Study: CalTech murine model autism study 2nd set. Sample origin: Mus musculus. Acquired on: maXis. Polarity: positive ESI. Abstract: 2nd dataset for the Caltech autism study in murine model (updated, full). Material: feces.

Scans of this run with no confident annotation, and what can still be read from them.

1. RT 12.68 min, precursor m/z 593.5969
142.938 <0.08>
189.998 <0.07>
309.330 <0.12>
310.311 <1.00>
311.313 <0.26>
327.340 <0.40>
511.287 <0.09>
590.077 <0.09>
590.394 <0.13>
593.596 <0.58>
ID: Likely formula C38H76N2O2 ([M+H]+, ion C38H77N2O2+). Class: Fatty Acyls.
Peak assignments: 310.311 C20H40NO+ | 327.340 C20H43N2O+ | 593.596 C38H77N2O2+ precursor
Ranked candidates for C38H76N2O2 [M+H]+: CCCCCCCCCCCCCCCCCC(=O)NCCNC(=O)CCCCCCCCCCCCCCCCC (0.43) | CC(C)CCCCCCCCCCCCCCC(=O)NCCNC(=O)CCCCCCCCCCCCCCC(C)C (0.05) | not listed (0.52)

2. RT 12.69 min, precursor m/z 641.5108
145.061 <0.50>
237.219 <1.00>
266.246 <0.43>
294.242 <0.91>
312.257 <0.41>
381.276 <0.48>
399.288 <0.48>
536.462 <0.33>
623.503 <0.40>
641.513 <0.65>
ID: Ion formula C36H69N2O7+; adduct and structure open. Class: Carboxylic acids and derivatives.
Peak assignments: 145.061 C5H9N2O3+ | 294.242 C18H32NO2+ | 312.257 C21H32N2+• | 381.276 C21H37N2O4+ | 399.288 C21H39N2O5+ | 623.503 C36H67N2O6+ loss of H2O | 641.513 C36H69N2O7+ precursor

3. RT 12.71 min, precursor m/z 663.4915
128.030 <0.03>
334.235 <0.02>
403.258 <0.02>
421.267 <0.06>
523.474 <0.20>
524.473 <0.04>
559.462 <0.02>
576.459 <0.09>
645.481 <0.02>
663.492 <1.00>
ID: Best ion formula, uncertain: C36H72O8P+. A better scan would help confirm this.
Peak assignments: 523.474 C33H63O4+ loss of C3H9O4P | 663.492 C36H72O8P+ precursor
Ranked candidates for C36H71O8P [M+H]+: CCCCCCCCCCCCCCC(=O)OCC(COP(=O)(O)OCCC)OC(=O)CCCCCCCCCCCCCC (0.23) | CCCCCCCCCCCCCCCC(=O)OCC(COP(=O)(O)OCCC)OC(=O)CCCCCCCCCCCCC (0.21) | not listed (0.56)

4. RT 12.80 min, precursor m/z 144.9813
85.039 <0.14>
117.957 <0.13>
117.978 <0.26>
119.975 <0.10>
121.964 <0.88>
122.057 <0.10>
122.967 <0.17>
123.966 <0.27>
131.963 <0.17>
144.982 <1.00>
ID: Likely inorganic or metal-containing ion.

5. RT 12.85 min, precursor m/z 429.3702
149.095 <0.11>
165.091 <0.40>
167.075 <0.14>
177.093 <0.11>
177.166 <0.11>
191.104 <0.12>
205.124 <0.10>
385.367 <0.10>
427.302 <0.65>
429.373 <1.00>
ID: Best ion formula, uncertain: C29H49O2+. A better scan would help confirm this.

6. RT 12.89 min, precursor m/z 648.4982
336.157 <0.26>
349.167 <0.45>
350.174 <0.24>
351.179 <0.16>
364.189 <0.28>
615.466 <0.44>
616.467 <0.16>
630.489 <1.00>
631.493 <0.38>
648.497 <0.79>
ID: Best ion formula, uncertain: C42H66NO4+.
Peak assignments: 336.157 C21H22NO3+ | 349.167 C22H23NO3+• | 350.174 C22H24NO3+ | 364.189 C23H26NO3+ | 615.466 C41H61NO3+• | 630.489 C42H64NO3+ loss of H2O | 648.497 C42H66NO4+ precursor

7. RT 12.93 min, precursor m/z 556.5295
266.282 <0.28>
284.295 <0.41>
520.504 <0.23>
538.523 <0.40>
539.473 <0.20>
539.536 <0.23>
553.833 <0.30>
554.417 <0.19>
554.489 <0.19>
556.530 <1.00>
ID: Ion formula C34H70NO4+; adduct and structure open.

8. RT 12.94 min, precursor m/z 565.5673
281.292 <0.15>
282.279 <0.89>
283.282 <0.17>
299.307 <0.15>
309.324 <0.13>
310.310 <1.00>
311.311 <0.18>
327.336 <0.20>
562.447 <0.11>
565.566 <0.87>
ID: [M+H]+ of C36H72N2O2; a weak lead is N-[2-(hexadecanoylamino)ethyl]octadecanamide, CCCCCCCCCCCCCCCCCC(=O)NCCNC(=O)CCCCCCCCCCCCCCC or something close to it.
Peak assignments: 282.279 C18H36NO+ | 299.307 C18H39N2O+ | 310.310 C20H40NO+ | 327.336 C20H43N2O+ | 565.566 C36H73N2O2+ precursor
Ranked candidates for C36H72N2O2 [M+H]+: N-[2-(hexadecanoylamino)ethyl]octadecanamide, CCCCCCCCCCCCCCCCCC(=O)NCCNC(=O)CCCCCCCCCCCCCCC (0.46) | not listed (0.54)

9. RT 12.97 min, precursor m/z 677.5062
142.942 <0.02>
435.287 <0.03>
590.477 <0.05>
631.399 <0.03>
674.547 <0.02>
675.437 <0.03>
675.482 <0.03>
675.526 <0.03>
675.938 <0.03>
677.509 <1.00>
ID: Ion formula C37H70N2NaO7+; adduct and structure open. This ion alone may not settle the call.

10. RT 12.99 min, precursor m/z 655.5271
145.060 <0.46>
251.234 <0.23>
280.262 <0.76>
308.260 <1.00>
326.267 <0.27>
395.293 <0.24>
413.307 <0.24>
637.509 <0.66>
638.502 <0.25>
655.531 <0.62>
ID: Likely formula C37H70N2O7 ([M+H]+, ion C37H71N2O7+).

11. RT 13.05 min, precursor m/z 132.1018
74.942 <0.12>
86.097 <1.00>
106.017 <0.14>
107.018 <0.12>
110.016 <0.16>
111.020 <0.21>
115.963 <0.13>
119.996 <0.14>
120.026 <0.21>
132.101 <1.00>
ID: Likely formula C6H13NO2 ([M+H]+, ion C6H14NO2+).

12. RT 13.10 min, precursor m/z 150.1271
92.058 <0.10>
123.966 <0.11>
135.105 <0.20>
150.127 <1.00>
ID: Best ion formula, uncertain: C10H16N+.

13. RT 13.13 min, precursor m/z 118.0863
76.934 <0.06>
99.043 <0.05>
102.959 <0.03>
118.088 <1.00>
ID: Ion formula C5H12NO2+; adduct and structure open.

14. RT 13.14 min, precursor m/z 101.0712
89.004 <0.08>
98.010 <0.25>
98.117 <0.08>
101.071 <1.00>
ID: Best ion formula, uncertain: C4H9N2O+. A better scan would help confirm this.

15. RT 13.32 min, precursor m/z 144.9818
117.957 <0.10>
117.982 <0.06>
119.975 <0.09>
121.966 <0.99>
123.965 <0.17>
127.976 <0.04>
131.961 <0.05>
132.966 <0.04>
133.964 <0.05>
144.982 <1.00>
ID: Likely inorganic or metal-containing ion.

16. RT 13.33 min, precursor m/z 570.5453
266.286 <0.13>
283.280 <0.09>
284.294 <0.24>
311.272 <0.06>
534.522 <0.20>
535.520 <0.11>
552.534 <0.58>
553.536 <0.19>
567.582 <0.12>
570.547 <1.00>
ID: Likely formula C35H71NO4 ([M+H]+, ion C35H72NO4+).
Peak assignments: 266.286 C18H36N+ | 284.294 C18H38NO+ | 311.272 C23H35+ | 534.522 C35H68NO2+ loss of 2 H2O | 552.534 C35H70NO3+ loss of H2O | 570.547 C35H72NO4+ precursor

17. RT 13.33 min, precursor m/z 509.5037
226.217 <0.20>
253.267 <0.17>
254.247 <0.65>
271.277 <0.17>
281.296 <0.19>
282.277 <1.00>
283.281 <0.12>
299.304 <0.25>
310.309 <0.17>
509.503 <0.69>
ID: Best ion formula, uncertain: C32H65N2O2+.
Peak assignments: 226.217 C14H28NO+ | 254.247 C16H32NO+ | 281.296 C18H37N2+ | 282.277 C18H36NO+ | 310.309 C20H40NO+ loss of C12H25NO | 509.503 C32H65N2O2+ precursor
Ranked candidates for C32H64N2O2 [M+H]+: N-[2-(tetradecanoylamino)ethyl]hexadecanamide, CCCCCCCCCCCCCCCC(=O)NCCNC(=O)CCCCCCCCCCCCC (0.14) | N-[4-(tetradecanoylamino)butyl]tetradecanamide, CCCCCCCCCCCCCC(=O)NCCCCNC(=O)CCCCCCCCCCCCC (0.05) | not listed (0.81)

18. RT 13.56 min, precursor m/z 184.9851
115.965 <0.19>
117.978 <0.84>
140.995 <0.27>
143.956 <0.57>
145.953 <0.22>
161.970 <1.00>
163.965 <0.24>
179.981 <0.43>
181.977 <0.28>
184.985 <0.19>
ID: Likely inorganic or metal-containing ion.

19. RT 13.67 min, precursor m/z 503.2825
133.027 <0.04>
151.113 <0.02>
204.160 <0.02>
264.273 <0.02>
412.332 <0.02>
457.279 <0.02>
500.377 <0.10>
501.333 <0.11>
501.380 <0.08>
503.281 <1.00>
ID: Losses from the precursor: CH2O2 to 457.279. Small ions: 151.113 C10H15O+.

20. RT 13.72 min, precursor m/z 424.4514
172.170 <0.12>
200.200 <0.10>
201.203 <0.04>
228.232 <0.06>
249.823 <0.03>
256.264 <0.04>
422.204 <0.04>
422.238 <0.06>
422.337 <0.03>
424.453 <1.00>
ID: Best ion formula, uncertain: C28H58NO+.

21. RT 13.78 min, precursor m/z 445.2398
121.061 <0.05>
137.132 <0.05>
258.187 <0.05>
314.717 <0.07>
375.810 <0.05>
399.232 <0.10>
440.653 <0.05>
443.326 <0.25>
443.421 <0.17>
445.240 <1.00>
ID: Best ion formula, uncertain: C27H30FN4O+.

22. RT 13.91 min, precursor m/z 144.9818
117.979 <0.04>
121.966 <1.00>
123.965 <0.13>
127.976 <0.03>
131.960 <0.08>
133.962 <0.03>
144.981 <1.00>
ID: Likely inorganic or metal-containing ion.

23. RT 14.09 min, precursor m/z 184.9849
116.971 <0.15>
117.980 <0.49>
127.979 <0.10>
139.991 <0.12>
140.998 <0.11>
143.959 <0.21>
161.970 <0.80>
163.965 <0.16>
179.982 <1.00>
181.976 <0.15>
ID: Likely inorganic or metal-containing ion.

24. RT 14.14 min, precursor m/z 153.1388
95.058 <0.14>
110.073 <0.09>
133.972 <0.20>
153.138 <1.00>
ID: Best ion formula, uncertain: C9H17N2+.

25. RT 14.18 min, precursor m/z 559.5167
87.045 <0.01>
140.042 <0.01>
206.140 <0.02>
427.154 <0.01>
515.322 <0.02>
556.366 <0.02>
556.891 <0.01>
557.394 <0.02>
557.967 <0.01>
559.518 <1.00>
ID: Ion formula C34H68N2NaO2+; adduct and structure open. This ion alone may not settle the call.

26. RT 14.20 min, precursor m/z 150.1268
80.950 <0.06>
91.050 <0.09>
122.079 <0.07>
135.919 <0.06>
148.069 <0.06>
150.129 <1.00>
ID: Best ion formula, uncertain: C10H16N+. A better scan would help confirm this.

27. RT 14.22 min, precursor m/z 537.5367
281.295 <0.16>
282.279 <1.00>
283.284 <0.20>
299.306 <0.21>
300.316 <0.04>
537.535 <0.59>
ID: [M+H]+ of C34H68N2O2; a weak lead is N-[2-(hexadecanoylamino)ethyl]hexadecanamide, CCCCCCCCCCCCCCCC(=O)NCCNC(=O)CCCCCCCCCCCCCCC or something close to it. Class: Fatty Acyls.
Peak assignments: 281.295 C18H37N2+ | 282.279 C18H36NO+ | 299.306 C18H39N2O+ | 537.535 C34H69N2O2+ precursor
Ranked candidates for C34H68N2O2 [M+H]+: N-[2-(hexadecanoylamino)ethyl]hexadecanamide, CCCCCCCCCCCCCCCC(=O)NCCNC(=O)CCCCCCCCCCCCCCC (0.40) | not listed (0.60)

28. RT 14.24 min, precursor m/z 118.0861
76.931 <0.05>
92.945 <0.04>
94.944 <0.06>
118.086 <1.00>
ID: Best ion formula, uncertain: C5H12NO2+.

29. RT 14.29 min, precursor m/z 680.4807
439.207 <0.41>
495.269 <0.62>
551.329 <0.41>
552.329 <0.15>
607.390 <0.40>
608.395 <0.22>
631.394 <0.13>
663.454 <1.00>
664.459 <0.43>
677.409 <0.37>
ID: [M+NH4]+ of C42H63O4P; probably Tris(2,4-di-tert-butylphenyl)phosphate, CC(C)(C)c1ccc(OP(=O)(Oc2ccc(C(C)(C)C)cc2C(C)(C)C)Oc2ccc(C(C)(C)C)cc2C(C)(C)C)c(C(C)(C)C)c1 or a near isomer. Class: Organic phosphoric acids and derivatives.
Peak assignments: 439.207 C26H32O4P+ | 495.269 C30H40O4P+ loss of C12H27N | 551.329 C34H48O4P+ loss of C8H19N | 552.329 C33H47NO4P+ loss of C9H20 | 607.390 C38H56O4P+ loss of C4H11N | 608.395 C38H57O4P+• | 663.454 C42H64O4P+ loss of NH3
Ranked candidates for C42H63O4P [M+NH4]+: Tris(2,4-di-tert-butylphenyl)phosphate, CC(C)(C)c1ccc(OP(=O)(Oc2ccc(C(C)(C)C)cc2C(C)(C)C)Oc2ccc(C(C)(C)C)cc2C(C)(C)C)c(C(C)(C)C)c1 (0.38) | not listed (0.62)

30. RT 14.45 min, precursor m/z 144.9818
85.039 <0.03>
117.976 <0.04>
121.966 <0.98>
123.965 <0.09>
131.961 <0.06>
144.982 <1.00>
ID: Likely inorganic or metal-containing ion.

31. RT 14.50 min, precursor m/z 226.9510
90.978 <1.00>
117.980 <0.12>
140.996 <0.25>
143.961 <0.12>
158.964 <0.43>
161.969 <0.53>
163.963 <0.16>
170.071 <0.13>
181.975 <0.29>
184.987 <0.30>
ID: Likely inorganic or metal-containing ion.

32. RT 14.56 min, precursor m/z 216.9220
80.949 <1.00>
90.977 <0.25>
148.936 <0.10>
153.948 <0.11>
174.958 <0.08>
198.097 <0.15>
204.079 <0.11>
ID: Likely salt cluster ion: C2H2O4ClNa4+.

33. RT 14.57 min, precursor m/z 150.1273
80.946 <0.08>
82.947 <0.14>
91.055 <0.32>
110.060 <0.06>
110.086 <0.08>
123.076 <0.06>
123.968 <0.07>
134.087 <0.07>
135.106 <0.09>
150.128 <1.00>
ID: Best ion formula, uncertain: C10H16N+.

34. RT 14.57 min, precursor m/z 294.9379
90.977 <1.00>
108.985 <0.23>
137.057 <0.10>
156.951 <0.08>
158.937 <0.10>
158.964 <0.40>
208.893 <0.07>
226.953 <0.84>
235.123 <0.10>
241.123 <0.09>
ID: Likely inorganic or metal-containing ion.
